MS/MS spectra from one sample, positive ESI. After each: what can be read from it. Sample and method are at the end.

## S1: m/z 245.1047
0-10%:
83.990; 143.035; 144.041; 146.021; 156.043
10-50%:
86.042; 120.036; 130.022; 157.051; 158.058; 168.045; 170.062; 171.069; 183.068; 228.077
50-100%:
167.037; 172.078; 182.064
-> Mass differences fit NH3 to 228.077. Eluted at 150 s.

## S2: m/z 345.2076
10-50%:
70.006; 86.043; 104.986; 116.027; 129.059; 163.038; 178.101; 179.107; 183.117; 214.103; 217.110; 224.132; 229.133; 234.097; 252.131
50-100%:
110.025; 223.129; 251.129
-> Unknown. Eluted at 200 s.

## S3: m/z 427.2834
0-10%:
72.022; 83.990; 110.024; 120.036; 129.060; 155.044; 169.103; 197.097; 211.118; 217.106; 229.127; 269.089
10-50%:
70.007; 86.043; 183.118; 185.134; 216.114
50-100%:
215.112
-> No confident match or formula. Eluted at 171 s.

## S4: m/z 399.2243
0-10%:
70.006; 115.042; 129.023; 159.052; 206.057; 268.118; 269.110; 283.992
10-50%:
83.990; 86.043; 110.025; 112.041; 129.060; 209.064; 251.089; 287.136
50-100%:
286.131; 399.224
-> Unknown. Eluted at 135 s.

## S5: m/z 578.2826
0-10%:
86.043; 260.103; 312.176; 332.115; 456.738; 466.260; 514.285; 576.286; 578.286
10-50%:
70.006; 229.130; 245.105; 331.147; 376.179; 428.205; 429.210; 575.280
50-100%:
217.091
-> No annotation. Eluted at 149 s.

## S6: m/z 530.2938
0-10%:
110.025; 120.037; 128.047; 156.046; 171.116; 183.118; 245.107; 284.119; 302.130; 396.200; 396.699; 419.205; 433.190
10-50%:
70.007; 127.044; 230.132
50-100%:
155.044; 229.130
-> No confident match or formula. Eluted at 196 s.

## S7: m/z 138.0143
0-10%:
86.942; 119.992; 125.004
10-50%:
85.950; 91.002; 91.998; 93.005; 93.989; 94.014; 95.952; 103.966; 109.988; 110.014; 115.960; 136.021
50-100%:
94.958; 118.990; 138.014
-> Likely chromium adduct ion: CrC5H10O+. Eluted at 19 s.

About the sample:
Instrument: impact HD
Preparation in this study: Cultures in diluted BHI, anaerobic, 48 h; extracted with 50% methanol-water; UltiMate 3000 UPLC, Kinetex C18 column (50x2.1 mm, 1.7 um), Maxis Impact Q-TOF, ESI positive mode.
Extract: 50% methanol-water
Medium: diluted BHI
Time: 48 h
Treatment: coffee extract
Setting: anaerobic
Run type: medium control
Study: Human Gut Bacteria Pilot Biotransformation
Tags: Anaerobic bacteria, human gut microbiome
